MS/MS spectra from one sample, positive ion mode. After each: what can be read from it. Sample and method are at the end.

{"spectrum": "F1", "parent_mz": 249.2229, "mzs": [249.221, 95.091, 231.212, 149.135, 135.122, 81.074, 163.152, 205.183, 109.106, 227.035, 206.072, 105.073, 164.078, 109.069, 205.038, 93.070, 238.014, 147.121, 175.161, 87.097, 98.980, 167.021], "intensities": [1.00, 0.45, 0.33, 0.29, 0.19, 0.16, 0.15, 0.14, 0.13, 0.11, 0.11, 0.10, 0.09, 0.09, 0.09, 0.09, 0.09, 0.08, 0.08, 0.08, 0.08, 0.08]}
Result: Ion formula probably C17H29O+. This scan alone may not settle the call. Much of the strong signal is not assigned to this ion. Retention time: 5.4 min.

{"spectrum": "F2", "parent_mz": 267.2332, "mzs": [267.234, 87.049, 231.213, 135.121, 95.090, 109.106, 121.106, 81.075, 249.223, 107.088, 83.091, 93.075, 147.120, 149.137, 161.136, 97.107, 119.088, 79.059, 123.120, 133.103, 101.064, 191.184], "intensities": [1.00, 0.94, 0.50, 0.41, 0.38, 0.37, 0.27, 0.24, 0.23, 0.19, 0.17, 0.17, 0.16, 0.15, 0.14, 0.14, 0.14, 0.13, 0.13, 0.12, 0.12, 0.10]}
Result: Ion formula C17H31O2+; adduct and structure open. This scan alone may not settle the call. Much of the strong signal is not assigned to this ion. Retention time: 5.5 min.

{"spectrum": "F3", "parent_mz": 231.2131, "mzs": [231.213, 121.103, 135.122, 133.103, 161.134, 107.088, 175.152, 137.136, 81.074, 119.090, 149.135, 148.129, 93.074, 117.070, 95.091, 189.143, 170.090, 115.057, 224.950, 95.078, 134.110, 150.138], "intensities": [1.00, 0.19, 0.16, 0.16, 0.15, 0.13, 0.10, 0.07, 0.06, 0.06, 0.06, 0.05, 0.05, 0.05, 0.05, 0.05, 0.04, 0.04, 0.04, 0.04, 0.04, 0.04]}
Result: Formula: undetermined. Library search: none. Retention time: 5.5 min.

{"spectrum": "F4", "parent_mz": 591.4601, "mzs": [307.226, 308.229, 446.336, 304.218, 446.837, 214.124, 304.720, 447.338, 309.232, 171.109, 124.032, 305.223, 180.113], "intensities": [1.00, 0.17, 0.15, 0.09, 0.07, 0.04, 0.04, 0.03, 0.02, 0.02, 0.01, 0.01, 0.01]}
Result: Ion formula probably C34H64NaO6+. Estimated probability 0.70. Retention time: 5.5 min.

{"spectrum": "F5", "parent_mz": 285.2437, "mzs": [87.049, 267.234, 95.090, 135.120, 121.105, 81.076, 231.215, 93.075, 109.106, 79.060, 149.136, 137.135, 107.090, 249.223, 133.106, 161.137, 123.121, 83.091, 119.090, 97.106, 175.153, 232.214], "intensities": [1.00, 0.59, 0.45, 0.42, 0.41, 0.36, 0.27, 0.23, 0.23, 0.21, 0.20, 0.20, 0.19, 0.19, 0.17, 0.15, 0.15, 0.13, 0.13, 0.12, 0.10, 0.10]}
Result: Ion formula probably C17H33O3+. Another ion of the same compound would help confirm this. Much of the strong signal is not assigned to this ion. Retention time: 5.5 min.

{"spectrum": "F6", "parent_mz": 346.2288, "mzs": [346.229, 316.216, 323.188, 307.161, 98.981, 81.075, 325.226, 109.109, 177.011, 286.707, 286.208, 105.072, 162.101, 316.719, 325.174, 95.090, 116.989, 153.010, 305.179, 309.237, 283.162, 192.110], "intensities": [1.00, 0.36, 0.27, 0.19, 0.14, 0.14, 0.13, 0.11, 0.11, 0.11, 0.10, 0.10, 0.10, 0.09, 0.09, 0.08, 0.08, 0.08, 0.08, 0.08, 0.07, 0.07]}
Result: Neutral losses: C2H4O2 to 286.208. Formula: undetermined. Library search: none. Retention time: 5.5 min.

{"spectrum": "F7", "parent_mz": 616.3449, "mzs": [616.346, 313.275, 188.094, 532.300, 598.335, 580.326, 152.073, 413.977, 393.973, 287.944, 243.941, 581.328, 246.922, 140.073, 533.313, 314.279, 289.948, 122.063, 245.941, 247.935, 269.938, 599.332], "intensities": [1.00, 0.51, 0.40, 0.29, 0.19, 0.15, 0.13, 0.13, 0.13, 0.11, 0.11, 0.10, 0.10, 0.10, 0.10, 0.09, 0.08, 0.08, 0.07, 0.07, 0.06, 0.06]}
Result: Ion C27H55NO12P+, likely [M+H]+ of C27H54NO12P; structure open. Retention time: 5.6 min.

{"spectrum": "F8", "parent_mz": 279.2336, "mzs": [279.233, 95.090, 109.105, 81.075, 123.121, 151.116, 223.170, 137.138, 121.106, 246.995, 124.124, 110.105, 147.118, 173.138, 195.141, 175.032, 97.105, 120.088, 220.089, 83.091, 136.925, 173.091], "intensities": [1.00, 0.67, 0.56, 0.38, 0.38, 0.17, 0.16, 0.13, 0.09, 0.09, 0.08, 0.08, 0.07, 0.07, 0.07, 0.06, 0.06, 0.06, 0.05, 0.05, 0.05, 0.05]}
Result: Ion formula C18H31O2+; adduct and structure open. Much of the strong signal is not assigned to this ion. Retention time: 5.6 min.

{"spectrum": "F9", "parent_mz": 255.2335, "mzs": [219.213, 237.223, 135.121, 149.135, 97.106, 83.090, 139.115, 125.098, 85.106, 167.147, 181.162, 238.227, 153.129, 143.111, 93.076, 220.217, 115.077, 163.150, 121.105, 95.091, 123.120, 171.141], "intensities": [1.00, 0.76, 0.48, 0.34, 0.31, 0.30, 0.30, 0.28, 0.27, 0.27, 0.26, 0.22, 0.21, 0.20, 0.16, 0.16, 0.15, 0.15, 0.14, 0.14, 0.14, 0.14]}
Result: Ion formula probably C16H31O2+. This scan alone may not settle the call. Much of the strong signal is not assigned to this ion. Retention time: 5.7 min.

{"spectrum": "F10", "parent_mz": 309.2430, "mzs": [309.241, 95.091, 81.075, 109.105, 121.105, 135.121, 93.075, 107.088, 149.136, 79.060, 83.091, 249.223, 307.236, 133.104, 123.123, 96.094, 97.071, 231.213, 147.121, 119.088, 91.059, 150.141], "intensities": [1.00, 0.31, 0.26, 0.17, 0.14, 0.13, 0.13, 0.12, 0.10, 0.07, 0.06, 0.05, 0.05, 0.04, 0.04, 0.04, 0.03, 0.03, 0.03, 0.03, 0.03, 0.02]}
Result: Ion formula C19H33O3+; adduct and structure open. This scan alone may not settle the call. Much of the strong signal is not assigned to this ion. Retention time: 5.7 min.

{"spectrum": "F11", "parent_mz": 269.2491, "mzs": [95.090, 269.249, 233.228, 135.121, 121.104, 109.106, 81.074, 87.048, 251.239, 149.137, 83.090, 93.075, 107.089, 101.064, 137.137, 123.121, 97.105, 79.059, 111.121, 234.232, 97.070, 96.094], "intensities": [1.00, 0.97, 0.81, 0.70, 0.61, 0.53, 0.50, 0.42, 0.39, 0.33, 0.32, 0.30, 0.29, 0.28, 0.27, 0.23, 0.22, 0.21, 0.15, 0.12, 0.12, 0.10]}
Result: Ion formula C17H33O2+; adduct and structure open. Much of the strong signal is not assigned to this ion. Retention time: 5.7 min.

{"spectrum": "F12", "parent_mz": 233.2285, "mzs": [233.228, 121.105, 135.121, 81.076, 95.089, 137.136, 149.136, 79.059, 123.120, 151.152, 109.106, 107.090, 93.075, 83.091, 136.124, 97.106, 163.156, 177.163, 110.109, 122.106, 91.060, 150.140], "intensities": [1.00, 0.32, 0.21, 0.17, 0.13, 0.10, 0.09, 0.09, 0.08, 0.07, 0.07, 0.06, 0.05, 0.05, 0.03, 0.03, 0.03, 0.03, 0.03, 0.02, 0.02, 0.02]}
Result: Ion formula probably C17H29+. This scan alone may not settle the call. Retention time: 5.7 min.

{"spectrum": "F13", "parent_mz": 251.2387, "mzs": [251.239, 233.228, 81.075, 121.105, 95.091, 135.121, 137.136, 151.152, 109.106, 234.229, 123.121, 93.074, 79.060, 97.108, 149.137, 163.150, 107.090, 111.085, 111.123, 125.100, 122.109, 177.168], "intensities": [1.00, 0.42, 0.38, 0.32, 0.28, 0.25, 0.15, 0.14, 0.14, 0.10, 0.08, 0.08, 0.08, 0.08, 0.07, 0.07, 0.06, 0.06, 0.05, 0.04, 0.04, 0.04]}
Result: Ion formula C17H31O+; adduct and structure open. This scan alone may not settle the call. Much of the strong signal is not assigned to this ion. Retention time: 5.7 min.

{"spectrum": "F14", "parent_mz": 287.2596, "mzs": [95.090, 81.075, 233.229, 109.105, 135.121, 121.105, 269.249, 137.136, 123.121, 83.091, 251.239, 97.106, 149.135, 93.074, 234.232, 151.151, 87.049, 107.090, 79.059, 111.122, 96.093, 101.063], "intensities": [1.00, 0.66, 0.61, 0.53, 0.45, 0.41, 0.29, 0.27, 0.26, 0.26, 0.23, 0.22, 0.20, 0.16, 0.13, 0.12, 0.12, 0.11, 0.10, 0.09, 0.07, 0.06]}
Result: Ion formula probably C17H35O3+. Another ion of the same compound would help confirm this. Much of the strong signal is not assigned to this ion. Retention time: 5.7 min.

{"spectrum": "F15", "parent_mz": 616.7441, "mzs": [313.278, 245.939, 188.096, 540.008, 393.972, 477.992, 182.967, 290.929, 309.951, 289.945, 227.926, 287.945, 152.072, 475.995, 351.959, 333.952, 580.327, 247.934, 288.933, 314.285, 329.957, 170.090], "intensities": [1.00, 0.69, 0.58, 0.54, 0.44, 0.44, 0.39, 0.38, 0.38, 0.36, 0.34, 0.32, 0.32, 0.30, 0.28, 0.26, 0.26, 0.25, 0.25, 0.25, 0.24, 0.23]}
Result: Reads as inorganic or metal-containing ion. This scan alone may not settle the call. Estimated probability 0.77. Retention time: 5.7 min.

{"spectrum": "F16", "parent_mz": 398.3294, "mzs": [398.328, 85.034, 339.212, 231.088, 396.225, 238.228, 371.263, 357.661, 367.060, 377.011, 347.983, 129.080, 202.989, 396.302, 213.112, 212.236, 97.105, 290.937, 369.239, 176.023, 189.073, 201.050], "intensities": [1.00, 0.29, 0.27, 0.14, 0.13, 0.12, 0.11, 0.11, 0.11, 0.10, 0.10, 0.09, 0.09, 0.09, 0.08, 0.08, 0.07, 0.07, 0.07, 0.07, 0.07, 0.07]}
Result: Ion formula probably C23H44NO4+. This scan alone may not settle the call. Much of the strong signal is not assigned to this ion. Retention time: 5.8 min.

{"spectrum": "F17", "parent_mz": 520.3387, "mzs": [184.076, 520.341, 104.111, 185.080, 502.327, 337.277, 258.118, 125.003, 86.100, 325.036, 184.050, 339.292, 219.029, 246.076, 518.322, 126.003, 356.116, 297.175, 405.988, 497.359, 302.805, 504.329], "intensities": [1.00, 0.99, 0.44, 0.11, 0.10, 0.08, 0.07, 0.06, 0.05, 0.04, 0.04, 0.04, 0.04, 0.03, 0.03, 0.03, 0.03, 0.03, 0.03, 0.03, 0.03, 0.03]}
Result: Ion C26H51NO7P+, likely [M+H]+ of C26H50NO7P; structure open. Class: Glycerophospholipids. Estimated probability 0.93. Retention time: 5.8 min.
Fragment ions: 520.341 C26H51NO7P+ precursor; 502.327 C26H49NO6P+; 184.076 C12H10NO+

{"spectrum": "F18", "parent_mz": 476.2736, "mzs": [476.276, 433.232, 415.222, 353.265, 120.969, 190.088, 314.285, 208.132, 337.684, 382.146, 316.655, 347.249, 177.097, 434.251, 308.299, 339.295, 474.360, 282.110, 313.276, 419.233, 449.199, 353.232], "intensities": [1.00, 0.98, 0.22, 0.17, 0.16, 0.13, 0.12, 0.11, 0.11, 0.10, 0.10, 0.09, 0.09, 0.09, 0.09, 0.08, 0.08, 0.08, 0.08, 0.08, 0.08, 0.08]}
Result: A weak lead: LPE 16:0, C21H44NO7P, [M+Na]+. Estimated probability 0.58. Retention time: 5.9 min.
Fragment ions: 476.276 C21H44NNaO7P+ precursor; 433.232 C19H39NaO7P+; 415.222 C19H37NaO6P+; 353.265 C19H38NaO4+; 313.276 C19H37O3+; 282.110 C10H21NO6P+; 120.969 C2H2O4P+

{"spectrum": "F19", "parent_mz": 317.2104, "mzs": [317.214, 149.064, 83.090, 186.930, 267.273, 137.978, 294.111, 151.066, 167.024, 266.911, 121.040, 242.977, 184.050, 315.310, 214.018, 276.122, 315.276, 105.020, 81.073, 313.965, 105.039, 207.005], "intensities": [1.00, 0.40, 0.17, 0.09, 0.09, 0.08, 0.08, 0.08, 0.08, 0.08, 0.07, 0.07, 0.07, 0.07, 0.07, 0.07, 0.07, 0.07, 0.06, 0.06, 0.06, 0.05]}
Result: Ion formula probably C20H29O3+. This scan alone may not settle the call. Retention time: 5.9 min.

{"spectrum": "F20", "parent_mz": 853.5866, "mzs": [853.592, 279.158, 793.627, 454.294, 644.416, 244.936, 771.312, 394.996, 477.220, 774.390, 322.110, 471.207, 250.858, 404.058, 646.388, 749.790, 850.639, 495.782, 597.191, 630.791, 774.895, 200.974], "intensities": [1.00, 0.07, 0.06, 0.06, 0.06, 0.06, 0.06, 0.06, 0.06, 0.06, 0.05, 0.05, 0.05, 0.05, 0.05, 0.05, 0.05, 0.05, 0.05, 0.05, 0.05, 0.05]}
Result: Ion formula C42H86NaO15+; adduct and structure open. Another ion of the same compound would help confirm this. Retention time: 5.9 min.

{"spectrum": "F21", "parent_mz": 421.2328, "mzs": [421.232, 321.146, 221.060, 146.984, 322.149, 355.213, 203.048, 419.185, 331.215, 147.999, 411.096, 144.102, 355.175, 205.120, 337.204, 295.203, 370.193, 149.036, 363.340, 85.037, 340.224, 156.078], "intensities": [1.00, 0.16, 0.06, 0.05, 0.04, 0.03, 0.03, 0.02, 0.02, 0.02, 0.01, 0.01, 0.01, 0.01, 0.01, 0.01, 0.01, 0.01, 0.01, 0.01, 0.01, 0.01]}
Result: [M+Na]+ of C18H39O7P, probably Tri(butoxyethyl)phosphate, CCCCOCCOP(=O)(OCCOCCCC)OCCOCCCC. Estimated probability 0.80. Retention time: 5.9 min.
Fragment ions: 421.232 C18H39NaO7P+ precursor; 321.146 C12H27NaO6P+; 295.203 C14H32O4P+; 146.984 C4H4O4P+
Ranked candidates for C18H39O7P [M+Na]+: Tri(butoxyethyl)phosphate, CCCCOCCOP(=O)(OCCOCCCC)OCCOCCCC 0.83; tris[2-(2-methylpropoxy)ethyl] phosphate, CC(C)COCCOP(=O)(OCCOCC(C)C)OCCOCC(C)C 0.08; other 0.09

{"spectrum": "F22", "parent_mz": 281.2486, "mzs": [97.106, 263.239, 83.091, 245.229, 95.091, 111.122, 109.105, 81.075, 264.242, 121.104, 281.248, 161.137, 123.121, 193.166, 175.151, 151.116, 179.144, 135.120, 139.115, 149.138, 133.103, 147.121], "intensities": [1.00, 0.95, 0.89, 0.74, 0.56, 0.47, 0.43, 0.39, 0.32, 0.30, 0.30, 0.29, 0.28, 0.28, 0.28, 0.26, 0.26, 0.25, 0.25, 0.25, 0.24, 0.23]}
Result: Ion formula C18H33O2+; adduct and structure open. This scan alone may not settle the call. Much of the strong signal is not assigned to this ion. Retention time: 5.9 min.

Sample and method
Source: Homo sapiens
Mass spectrometer: impact
Preparation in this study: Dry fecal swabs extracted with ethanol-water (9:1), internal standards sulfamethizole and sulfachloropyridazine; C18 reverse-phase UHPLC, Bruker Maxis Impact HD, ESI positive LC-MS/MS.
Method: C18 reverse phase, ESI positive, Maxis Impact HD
Time: day 0
Material: feces
Extract: ethanol-water (9:1)
Clinical group: healthy
Study: Malawi Legume Study
